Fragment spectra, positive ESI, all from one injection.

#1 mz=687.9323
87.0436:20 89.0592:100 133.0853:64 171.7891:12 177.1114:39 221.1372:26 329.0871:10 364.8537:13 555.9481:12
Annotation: No annotation. The spectrum may be mixed. Retention time: 6.1 min. Energy setting: 35.

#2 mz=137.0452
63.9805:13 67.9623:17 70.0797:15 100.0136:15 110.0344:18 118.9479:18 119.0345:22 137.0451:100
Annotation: [M+H]+ of C5H4N4O; best candidate, uncertain: Allopurinol, Oc1ncnc2n[nH]cc12. Retention time: 6.1 min. Energy setting: 35.

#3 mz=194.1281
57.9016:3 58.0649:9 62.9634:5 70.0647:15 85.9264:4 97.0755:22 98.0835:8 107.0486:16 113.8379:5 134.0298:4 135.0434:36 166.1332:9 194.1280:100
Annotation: Ion formula C10H16N3O+; adduct and structure open. Confidence 0.95. Retention time: 6.1 min. Energy setting: 35.
Annotated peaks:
  58.0649 = C3H8N+
  70.0647 = C4H8N+
  97.0755 = C5H9N2+
  107.0486 = C7H7O+
  166.1332 = C9H16N3+
  194.1280 = C10H16N3O+ precursor

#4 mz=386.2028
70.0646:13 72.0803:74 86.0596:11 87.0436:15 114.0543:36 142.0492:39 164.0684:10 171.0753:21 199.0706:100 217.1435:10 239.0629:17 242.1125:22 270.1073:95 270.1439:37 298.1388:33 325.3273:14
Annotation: Unknown. Retention time: 6.0 min. Energy setting: 35.

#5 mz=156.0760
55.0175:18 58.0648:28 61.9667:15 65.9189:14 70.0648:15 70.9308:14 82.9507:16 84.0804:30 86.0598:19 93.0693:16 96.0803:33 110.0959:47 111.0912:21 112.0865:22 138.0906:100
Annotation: Ion formula C6H10N3O2+; adduct and structure open. This scan alone may not settle the call. Some main peaks are unassigned, so the spectrum may be mixed. The spectrum may be mixed. Retention time: 6.0 min. Energy setting: 35.

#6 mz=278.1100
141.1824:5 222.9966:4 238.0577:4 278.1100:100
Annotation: Ion formula C11H17N3NaO4+; adduct and structure open. Another ion of the same compound would help confirm this. Retention time: 6.0 min. Energy setting: 35.

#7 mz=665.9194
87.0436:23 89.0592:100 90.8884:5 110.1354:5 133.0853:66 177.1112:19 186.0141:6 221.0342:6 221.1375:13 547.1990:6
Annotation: Unassigned. The spectrum may be mixed. Retention time: 6.1 min. Energy setting: 35.

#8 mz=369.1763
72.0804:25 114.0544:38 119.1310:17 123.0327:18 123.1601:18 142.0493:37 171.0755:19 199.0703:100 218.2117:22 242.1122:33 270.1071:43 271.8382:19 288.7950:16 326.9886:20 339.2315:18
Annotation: No confident match or formula. Retention time: 6.0 min. Energy setting: 35.

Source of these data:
Source: Homo sapiens
Mass spectrometer: Obitrap ID-X Tribrid
Study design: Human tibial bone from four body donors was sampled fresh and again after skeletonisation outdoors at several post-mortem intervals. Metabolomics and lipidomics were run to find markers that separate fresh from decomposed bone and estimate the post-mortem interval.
Decomposition stage: Fresh
Material: tibial bone
Clinical group: deceased body donor
Time: 2-10 days (fresh, pre-placement)
Method: HILIC, positive ESI, metabolomics
Dataset: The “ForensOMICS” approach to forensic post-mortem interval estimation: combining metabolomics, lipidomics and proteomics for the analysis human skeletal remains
